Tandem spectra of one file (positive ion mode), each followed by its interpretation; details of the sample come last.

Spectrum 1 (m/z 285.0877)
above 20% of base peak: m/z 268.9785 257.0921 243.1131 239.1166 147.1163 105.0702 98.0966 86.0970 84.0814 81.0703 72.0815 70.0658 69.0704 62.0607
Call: Best ion formula, uncertain: C15H13N2O4+. This scan alone may not settle the call. tR 9.5 min.

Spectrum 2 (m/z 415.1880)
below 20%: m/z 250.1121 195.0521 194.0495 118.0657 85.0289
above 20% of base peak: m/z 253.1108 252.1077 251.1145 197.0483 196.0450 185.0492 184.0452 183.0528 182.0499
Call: Low-mass fragments fit 118.0657 C8H8N+, 85.0289 C4H5O2+. tR 9.8 min.

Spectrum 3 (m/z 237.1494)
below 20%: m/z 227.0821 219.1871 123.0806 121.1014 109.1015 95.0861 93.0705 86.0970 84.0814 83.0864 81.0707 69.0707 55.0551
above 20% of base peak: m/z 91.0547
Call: Ranked ion formulas (unconfirmed): C14H21O3+ 0.38. Low-mass fragments fit 123.0806 C8H11O+, 121.1014 C9H13+, 95.0861 C7H11+, 93.0705 C7H9+, 91.0547 C7H7+, 86.0970 C5H12N+, 84.0814 C5H10N+, 83.0864 C6H11+, 81.0707 C6H9+, 69.0707 C5H9+. Often a marker: 91.0547 (benzyl or tropylium); isomers are possible. tR 9.6 min.

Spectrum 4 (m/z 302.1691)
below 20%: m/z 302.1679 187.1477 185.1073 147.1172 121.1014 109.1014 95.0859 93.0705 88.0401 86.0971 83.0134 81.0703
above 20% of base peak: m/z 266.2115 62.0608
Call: Low-mass fragments fit 147.1172 C11H15+, 121.1014 C9H13+, 109.1014 C8H13+, 95.0859 C7H11+, 93.0705 C7H9+, 88.0401 C3H6NO2+, 86.0971 C5H12N+, 83.0134 C4H3O2+, 81.0703 C6H9+, 62.0608 C2H8NO+. tR 9.9 min.

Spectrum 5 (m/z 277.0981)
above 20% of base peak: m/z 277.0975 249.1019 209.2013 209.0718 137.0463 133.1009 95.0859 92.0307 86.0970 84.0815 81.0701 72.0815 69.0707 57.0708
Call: Best ion formula, uncertain: C17H13N2O2+. This scan alone may not settle the call. tR 9.6 min.

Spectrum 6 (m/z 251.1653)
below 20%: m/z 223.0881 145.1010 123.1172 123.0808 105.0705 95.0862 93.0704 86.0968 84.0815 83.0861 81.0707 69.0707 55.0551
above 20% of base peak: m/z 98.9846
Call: Low-mass fragments fit 123.0808 C8H11O+, 95.0862 C7H11+, 86.0968 C5H12N+, 84.0815 C5H10N+, 83.0861 C6H11+, 81.0707 C6H9+. tR 9.7 min.

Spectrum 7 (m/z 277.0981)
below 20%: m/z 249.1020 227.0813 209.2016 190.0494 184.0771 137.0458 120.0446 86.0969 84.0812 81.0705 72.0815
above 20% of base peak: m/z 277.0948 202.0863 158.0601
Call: Best ion formula, uncertain: C17H13N2O2+. This scan alone may not settle the call. tR 9.7 min.

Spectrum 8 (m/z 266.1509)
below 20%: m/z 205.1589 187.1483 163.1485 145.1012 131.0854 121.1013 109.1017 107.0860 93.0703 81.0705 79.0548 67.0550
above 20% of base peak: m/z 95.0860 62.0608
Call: Low-mass fragments fit 163.1485 C12H19+, 145.1012 C11H13+, 131.0854 C10H11+, 121.1013 C9H13+, 109.1017 C8H13+, 107.0860 C8H11+, 95.0860 C7H11+, 93.0703 C7H9+, 81.0705 C6H9+, 79.0548 C6H7+, 67.0550 C5H7+, 62.0608 C2H8NO+. tR 10.0 min.

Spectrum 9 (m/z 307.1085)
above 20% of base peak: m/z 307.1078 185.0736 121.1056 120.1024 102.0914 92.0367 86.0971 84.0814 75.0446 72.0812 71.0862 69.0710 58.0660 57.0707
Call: Low-mass fragments fit 120.1024 C5H14NO2+, 102.0914 C5H12NO+, 86.0971 C5H12N+, 84.0814 C5H10N+, 75.0446 C3H7O2+, 72.0812 C4H10N+, 71.0862 C5H11+, 57.0707 C4H9+. Often a marker: 86.0971 (leucine or isoleucine immonium), 84.0814 (lysine or pipecolate immonium); isomers are possible. tR 9.9 min.

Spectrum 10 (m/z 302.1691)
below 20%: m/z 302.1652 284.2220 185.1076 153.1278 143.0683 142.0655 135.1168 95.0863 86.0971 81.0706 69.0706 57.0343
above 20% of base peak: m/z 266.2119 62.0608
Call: Low-mass fragments fit 142.0655 C10H8N+, 135.1168 C10H15+, 95.0863 C7H11+, 86.0971 C5H12N+, 81.0706 C6H9+, 62.0608 C2H8NO+. tR 9.7 min.

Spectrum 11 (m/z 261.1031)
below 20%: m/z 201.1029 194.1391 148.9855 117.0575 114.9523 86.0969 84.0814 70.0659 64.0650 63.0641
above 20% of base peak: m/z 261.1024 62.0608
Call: Ranked ion formulas (unconfirmed): C17H13N2O+ 0.42. Low-mass fragments fit 86.0969 C5H12N+, 84.0814 C5H10N+, 70.0659 C4H8N+, 62.0608 C2H8NO+. Often a marker: 86.0969 (leucine or isoleucine immonium), 84.0814 (lysine or pipecolate immonium), 70.0659 (proline immonium); isomers are possible. tR 9.7 min.

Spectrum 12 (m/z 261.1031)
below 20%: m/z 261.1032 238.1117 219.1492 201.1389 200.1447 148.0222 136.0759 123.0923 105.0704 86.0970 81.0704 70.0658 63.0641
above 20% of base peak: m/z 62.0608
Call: Best ion formula, uncertain: C17H13N2O+. This scan alone may not settle the call. tR 9.6 min.

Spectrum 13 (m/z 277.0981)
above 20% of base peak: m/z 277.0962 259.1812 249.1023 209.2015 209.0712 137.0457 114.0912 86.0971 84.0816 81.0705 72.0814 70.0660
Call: Best ion formula, uncertain: C17H13N2O2+. This scan alone may not settle the call. tR 9.6 min.

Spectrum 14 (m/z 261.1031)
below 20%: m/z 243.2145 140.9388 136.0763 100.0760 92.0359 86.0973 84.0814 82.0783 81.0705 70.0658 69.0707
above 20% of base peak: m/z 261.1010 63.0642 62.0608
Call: Ranked ion formulas (unconfirmed): C17H13N2O+ 0.43. Low-mass fragments fit 136.0763 C8H10NO+, 100.0760 C5H10NO+, 86.0973 C5H12N+, 84.0814 C5H10N+, 81.0705 C6H9+, 70.0658 C4H8N+, 62.0608 C2H8NO+. tR 9.7 min.

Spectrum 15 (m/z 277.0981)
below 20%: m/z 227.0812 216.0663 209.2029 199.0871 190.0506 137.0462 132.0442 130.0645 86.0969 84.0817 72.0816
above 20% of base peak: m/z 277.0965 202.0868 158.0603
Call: Ranked ion formulas (unconfirmed): C17H13N2O2+ 0.12. Low-mass fragments fit 86.0969 C5H12N+, 72.0816 C4H10N+. tR 9.7 min.

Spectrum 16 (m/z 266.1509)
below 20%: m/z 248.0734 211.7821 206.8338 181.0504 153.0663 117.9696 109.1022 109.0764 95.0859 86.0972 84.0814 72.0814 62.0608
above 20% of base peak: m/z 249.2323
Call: Low-mass fragments fit 153.0663 C7H9N2O2+, 109.0764 C6H9N2+, 95.0859 C7H11+, 86.0972 C5H12N+, 84.0814 C5H10N+, 72.0814 C4H10N+, 62.0608 C2H8NO+. Often a marker: 86.0972 (leucine or isoleucine immonium); isomers are possible. tR 9.9 min.

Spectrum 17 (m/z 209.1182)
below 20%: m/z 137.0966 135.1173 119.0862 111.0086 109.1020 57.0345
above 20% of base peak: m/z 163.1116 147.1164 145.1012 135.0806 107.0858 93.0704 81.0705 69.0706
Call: Losses from the precursor: C2H2O3 to 135.1173. Low-mass fragments fit 145.1012 C11H13+, 137.0966 C9H13O+, 135.1173 C10H15+, 135.0806 C9H11O+, 119.0862 C9H11+, 109.1020 C8H13+, 107.0858 C8H11+, 93.0704 C7H9+, 81.0705 C6H9+, 69.0706 C5H9+. tR 9.9 min.

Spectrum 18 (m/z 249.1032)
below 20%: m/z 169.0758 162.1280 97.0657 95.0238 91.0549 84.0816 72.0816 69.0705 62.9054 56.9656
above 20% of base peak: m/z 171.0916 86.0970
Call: Low-mass fragments fit 171.0916 C11H11N2+, 97.0657 C6H9O+, 91.0549 C7H7+, 86.0970 C5H12N+, 84.0816 C5H10N+, 69.0705 C5H9+. Often a marker: 86.0970 (leucine or isoleucine immonium); isomers are possible. tR 9.7 min.

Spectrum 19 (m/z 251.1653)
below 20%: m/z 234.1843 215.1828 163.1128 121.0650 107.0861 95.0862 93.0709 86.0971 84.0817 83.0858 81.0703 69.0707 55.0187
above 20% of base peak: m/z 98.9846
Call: Best ion formula, uncertain: C15H23O3+. This scan alone may not settle the call. Some main peaks are unassigned, so the spectrum may be mixed. tR 9.6 min.

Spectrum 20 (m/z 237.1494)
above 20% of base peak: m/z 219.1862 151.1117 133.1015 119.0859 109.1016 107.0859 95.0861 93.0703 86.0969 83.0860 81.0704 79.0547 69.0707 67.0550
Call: Low-mass fragments fit 133.1015 C10H13+, 119.0859 C9H11+, 109.1016 C8H13+, 107.0859 C8H11+, 95.0861 C7H11+, 93.0703 C7H9+, 86.0969 C5H12N+, 83.0860 C6H11+, 81.0704 C6H9+, 79.0547 C6H7+, 69.0707 C5H9+, 67.0550 C5H7+. Often a marker: 86.0969 (leucine or isoleucine immonium); isomers are possible. tR 10.0 min.

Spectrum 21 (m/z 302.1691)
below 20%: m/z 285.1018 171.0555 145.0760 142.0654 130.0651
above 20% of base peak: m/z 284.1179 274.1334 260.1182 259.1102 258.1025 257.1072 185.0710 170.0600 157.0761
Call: Low-mass fragments fit 157.0761 C10H9N2+, 145.0760 C9H9N2+, 142.0654 C10H8N+, 130.0651 C9H8N+. tR 9.7 min.

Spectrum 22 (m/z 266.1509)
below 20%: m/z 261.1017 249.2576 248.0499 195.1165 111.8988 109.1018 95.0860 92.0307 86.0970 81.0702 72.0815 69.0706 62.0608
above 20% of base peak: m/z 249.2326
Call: Low-mass fragments fit 95.0860 C7H11+, 86.0970 C5H12N+, 69.0706 C5H9+, 62.0608 C2H8NO+. Often a marker: 86.0970 (leucine or isoleucine immonium); isomers are possible. tR 9.8 min.

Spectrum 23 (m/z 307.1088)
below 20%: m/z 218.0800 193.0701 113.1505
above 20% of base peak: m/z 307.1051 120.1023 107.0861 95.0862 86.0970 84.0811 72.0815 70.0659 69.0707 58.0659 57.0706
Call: Low-mass fragments fit 120.1023 C5H14NO2+, 107.0861 C8H11+, 95.0862 C7H11+, 86.0970 C5H12N+, 84.0811 C5H10N+, 72.0815 C4H10N+, 70.0659 C4H8N+, 58.0659 C3H8N+, 57.0706 C4H9+. Often a marker: 86.0970 (leucine or isoleucine immonium), 84.0811 (lysine or pipecolate immonium), 70.0659 (proline immonium); isomers are possible. tR 9.9 min.

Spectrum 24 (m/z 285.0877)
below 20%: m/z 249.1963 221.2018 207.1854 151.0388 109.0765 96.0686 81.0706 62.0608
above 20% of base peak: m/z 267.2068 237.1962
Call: Best ion formula, uncertain: C15H13N2O4+. This scan alone may not settle the call. Some main peaks are unassigned, so the spectrum may be mixed. tR 9.7 min.

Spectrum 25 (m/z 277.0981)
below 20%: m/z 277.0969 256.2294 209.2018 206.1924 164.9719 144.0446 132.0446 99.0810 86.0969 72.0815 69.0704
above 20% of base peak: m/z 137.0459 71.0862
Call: Best ion formula, uncertain: C17H13N2O2+. This scan alone may not settle the call. tR 9.6 min.

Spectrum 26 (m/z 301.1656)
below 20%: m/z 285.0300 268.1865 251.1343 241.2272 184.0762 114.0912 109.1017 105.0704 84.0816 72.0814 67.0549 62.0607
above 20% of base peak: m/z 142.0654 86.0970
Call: Ranked ion formulas (unconfirmed): C16H21N4O2+ 0.83. If right, neutral C16H20N4O2, [M+H]+. Under C16H21N4O2+: main product ions: 184.0762 C12H10NO+, 142.0654 C10H8N+, 114.0912 C6H12NO+, 109.1017 C8H13+, 105.0704 C8H9+, 86.0970 C5H12N+, 84.0816 C5H10N+, 72.0814 C4H10N+, 67.0549 C5H7+, 62.0607 C2H8NO+. tR 9.5 min.

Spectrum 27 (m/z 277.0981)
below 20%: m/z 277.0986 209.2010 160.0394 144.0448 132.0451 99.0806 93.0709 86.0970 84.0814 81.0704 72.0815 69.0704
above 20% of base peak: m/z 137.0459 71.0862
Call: Best ion formula, uncertain: C17H13N2O2+. This scan alone may not settle the call. tR 9.6 min.

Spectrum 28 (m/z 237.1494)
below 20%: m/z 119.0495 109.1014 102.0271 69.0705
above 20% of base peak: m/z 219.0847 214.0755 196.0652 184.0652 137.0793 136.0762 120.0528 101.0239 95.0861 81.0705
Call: Low-mass fragments fit 109.1014 C8H13+, 101.0239 C4H5O3+, 95.0861 C7H11+, 81.0705 C6H9+, 69.0705 C5H9+. tR 10.1 min.

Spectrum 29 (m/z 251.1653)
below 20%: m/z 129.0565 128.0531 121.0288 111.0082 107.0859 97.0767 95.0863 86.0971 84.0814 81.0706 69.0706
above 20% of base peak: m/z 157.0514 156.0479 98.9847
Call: Best ion formula, uncertain: C15H23O3+. This scan alone may not settle the call. Some main peaks are unassigned, so the spectrum may be mixed. tR 9.6 min.

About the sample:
Source: Caenorhabditis elegans
MS platform: Q Exactive HF
Study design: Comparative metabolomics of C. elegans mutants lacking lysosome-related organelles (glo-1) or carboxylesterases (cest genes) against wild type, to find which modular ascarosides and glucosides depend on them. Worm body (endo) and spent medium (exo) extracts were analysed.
Run details: method: MS2 acquisition: prm; material: spent medium (exo-metabolome); genotype: wild type (N2)
Title: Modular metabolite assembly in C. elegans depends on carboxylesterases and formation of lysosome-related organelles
